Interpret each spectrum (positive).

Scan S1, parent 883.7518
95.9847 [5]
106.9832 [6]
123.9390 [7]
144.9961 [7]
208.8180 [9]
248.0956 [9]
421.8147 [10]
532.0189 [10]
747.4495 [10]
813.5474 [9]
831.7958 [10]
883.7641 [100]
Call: Ion formula C55H104KO5+; adduct and structure open. Another ion of the same compound would help confirm this. RT 820 s. CE 35.

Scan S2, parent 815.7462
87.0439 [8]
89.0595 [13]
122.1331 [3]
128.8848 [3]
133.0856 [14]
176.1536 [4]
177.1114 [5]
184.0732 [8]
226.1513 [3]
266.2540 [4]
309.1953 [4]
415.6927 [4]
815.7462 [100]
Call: Small ions: 89.0595 C4H9O2+, 87.0439 C4H7O2+. Commonly read as 89.0595 (polyethylene glycol unit), though other structures fit. The spectrum may be mixed. RT 820 s. CE 35.

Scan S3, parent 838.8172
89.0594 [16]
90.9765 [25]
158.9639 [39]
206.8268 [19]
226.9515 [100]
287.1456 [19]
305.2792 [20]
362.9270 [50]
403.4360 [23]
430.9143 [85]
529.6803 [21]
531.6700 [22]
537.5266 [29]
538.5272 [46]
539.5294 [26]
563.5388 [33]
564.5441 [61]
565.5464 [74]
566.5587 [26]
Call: Ion formula probably C53H108NO5+. A better scan would help confirm this. RT 821 s. CE 35.

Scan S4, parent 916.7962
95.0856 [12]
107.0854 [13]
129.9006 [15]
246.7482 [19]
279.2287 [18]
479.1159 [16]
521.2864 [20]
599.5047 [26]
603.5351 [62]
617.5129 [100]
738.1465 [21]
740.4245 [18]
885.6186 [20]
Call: Ion formula probably C57H106NO7+. Estimated probability 0.79. RT 822 s. CE 35.
Peak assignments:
  95.0856 C7H11+
  107.0854 C8H11+
  599.5047 C39H67O4+
  603.5351 C39H71O4+
  617.5129 C39H69O5+
Ranked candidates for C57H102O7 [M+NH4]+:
  0.10 CCCCCCCCCCCCCCCCCCCCCC(=O)OC1C(CO)OC(OC2CCC3(C)C(=CCC4C3CCC3(C)C(C(C)CCC(CC)C(C)C)CCC43)C2)C(O)C1O
  0.06 CCCCCCCCCCCCCCCCCCCCCCC(=O)OCC1OC(OC2CCC3(C)C(=CCC4C3CCC3(C)C(C(C)CCC(C)C(C)C)CCC43)C2)C(O)C(O)C1O
  0.04 CCCCCCCCCCCCCCCCCCCCCCCC(=O)OCC1OC(OC2CCC3(C)C(=CCC4C3CCC3(C)C(C(C)CCCC(C)C)CCC43)C2)C(O)C(O)C1O
  0.80 something else

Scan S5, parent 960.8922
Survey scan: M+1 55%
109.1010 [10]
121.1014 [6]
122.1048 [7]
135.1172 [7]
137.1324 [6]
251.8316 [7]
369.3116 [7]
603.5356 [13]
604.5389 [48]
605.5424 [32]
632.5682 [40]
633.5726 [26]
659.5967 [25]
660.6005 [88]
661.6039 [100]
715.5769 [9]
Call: Ion formula C61H118NO6+; adduct and structure open. RT 828 s. CE 35.

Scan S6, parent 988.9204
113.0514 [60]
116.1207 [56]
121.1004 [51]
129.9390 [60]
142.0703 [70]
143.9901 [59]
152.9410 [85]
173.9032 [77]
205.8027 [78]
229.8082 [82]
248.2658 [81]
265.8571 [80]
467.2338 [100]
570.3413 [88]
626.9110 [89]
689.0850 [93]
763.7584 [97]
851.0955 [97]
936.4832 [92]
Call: Ion formula probably C63H120NO6+. The selected precursor is its M+2 isotope peak. RT 828 s. CE 35.

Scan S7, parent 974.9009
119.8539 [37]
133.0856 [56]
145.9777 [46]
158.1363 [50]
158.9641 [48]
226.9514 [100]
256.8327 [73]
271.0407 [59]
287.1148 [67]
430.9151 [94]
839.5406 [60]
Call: Ion formula probably C62H118NO6+. The selected precursor is its M+2 isotope peak. RT 829 s. CE 35.

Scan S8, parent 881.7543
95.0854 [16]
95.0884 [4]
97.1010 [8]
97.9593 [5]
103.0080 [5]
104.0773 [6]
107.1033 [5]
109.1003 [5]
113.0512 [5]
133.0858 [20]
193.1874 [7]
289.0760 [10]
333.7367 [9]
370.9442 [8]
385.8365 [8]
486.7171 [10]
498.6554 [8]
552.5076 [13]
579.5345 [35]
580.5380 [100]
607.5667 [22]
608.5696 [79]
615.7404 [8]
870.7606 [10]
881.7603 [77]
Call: Ion formula C55H102NaO6+; adduct and structure open. A better scan would help confirm this. RT 830 s. CE 35.

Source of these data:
Sample origin: Homo sapiens
MS platform: Obitrap ID-X Tribrid
Study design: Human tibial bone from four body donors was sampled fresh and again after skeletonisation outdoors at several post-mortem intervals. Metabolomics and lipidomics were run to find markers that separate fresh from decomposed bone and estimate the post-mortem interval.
This injection: decomposition stage: Skeletonised; method: reversed-phase C18, positive ESI, lipidomics; time: 872 days post-mortem; clinical group: deceased body donor; material: tibial bone
Dataset: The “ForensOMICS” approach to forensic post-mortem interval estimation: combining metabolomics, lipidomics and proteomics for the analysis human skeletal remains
